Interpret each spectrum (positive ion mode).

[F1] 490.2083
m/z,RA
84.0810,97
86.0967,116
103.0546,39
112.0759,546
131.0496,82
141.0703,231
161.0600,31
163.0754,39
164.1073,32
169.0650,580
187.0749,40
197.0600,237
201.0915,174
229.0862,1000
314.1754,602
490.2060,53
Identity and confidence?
Ion C25H32NO9+, likely [M+H]+ of C25H31NO9; structure open. Likely class: Organooxygen compounds. Estimated probability 0.88. Observed at 150 s.
Candidates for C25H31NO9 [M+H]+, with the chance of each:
0.15 COc1cc(C=CC=CC=CC(=O)N2CCCCC2)ccc1OC1OC(C(=O)O)C(O)C(O)C1O (in silico)
0.85 something else
Fragment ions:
84.0810 = C5H10N+
86.0967 = C5H12N+
112.0759 = C6H10NO+
131.0496 = C9H7O+
141.0703 = C11H9+
169.0650 = C12H9O+
187.0749 = C12H11O2+
197.0600 = C13H9O2+
201.0915 = C13H13O2+
229.0862 = C14H13O3+
314.1754 = C19H24NO3+ loss of C6H8O6
490.2060 = precursor

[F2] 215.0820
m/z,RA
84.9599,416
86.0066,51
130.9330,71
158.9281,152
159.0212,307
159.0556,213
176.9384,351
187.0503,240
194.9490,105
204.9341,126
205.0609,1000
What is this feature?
Ion formula C12H11N2O2+; adduct and structure open. Some main peaks are unassigned, so the spectrum may be mixed. Observed at 153 s.

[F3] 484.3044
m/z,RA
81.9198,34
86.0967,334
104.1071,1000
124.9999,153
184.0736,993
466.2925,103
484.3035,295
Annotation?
Tentatively the lipid LPC 14:0;O (C22H46NO8P, [M+H]+). Estimated probability 0.94. Observed at 156 s.
Fragment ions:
86.0967 = C5H12N+
104.1071 = C5H14NO+
124.9999 = C2H6O4P+
184.0736 = C5H15NO4P+
466.2925 = C22H45NO7P+ loss of H2O
484.3035 = precursor

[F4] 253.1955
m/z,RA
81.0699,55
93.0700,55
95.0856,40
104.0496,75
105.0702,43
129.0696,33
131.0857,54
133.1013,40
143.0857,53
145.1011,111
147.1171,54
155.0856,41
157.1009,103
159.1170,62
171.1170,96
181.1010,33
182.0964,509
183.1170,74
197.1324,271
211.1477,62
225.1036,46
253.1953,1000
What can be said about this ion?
Best ion formula, uncertain: C19H25+. Estimated probability 0.52. Observed at 157 s.
Fragment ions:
81.0699 = C6H9+ loss of C13H16
93.0700 = C7H9+ loss of C12H16
95.0856 = C7H11+ loss of C12H14
105.0702 = C8H9+ loss of C11H16
129.0696 = C10H9+ loss of C9H16
131.0857 = C10H11+ loss of C9H14
133.1013 = C10H13+ loss of C9H12
143.0857 = C11H11+ loss of C8H14
145.1011 = C11H13+ loss of C8H12
147.1171 = C11H15+ loss of C8H10
155.0856 = C12H11+ loss of C7H14
157.1009 = C12H13+ loss of C7H12
159.1170 = C12H15+ loss of C7H10
171.1170 = C13H15+ loss of C6H10
181.1010 = C14H13+ loss of C5H12
183.1170 = C14H15+ loss of C5H10
197.1324 = C15H17+ loss of C4H8
211.1477 = C16H19+ loss of C3H6
253.1953 = precursor

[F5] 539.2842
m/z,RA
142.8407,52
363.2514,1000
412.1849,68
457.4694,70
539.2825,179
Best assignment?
Best ion formula, uncertain: C26H44NaO10+. Estimated probability 0.86. Observed at 157 s.
Fragment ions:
363.2514 = C20H36NaO4+ loss of C6H8O6
539.2825 = precursor

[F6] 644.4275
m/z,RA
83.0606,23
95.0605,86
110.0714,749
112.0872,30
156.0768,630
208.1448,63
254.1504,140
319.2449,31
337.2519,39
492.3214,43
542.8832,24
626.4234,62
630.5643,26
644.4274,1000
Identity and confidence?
Ion C36H58N3O7+, likely [M+H]+ of C36H57N3O7; structure open. Likely class: Steroids and steroid derivatives. Estimated probability 0.88. Observed at 160 s.
Fragment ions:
95.0605 = C5H7N2+
110.0714 = C5H8N3+
112.0872 = C5H10N3+
156.0768 = C6H10N3O2+
208.1448 = C11H18N3O+
254.1504 = C12H20N3O3+
644.4274 = precursor

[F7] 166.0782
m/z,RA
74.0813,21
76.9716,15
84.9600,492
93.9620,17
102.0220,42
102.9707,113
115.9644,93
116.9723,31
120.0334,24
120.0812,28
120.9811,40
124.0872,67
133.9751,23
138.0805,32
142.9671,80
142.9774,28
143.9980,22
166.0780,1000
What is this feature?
No formula scored well. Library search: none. Observed at 162 s.

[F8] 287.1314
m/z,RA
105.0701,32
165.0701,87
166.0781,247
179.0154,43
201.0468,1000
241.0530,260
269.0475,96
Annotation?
[M+H]+ of C17H19ClN2; probably 1-[(4-Chlorophenyl)phenylmethyl]piperazine, Clc1ccc(C(c2ccccc2)N2CCNCC2)cc1 or a near isomer. Likely class: Benzene and substituted derivatives. Estimated probability 0.80. Observed at 164 s.
Candidates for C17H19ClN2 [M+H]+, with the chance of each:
0.28 1-[(4-Chlorophenyl)phenylmethyl]piperazine, Clc1ccc(C(c2ccccc2)N2CCNCC2)cc1
0.72 something else
Fragment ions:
165.0701 = C13H9+ loss of C4H11ClN2
166.0781 = C13H10+•
201.0468 = C13H10Cl+ loss of C4H10N2

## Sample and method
Listed for the study as a whole: Homo sapiens, Solanum lycopersicum
Acquired on: Q Exactive
Preparation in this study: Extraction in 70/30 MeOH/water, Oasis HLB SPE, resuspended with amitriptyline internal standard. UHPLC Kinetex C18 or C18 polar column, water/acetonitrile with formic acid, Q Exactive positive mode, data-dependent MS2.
This injection: material: human serum (NIST SRM 1950); group: mixture percent fecal 1_fecal 2_tomato_serum: 0_0_0_100; method: C18-RTshift chromatography, positive mode, Q Exactive; extract: 70/30 methanol/water, SPE
Dataset: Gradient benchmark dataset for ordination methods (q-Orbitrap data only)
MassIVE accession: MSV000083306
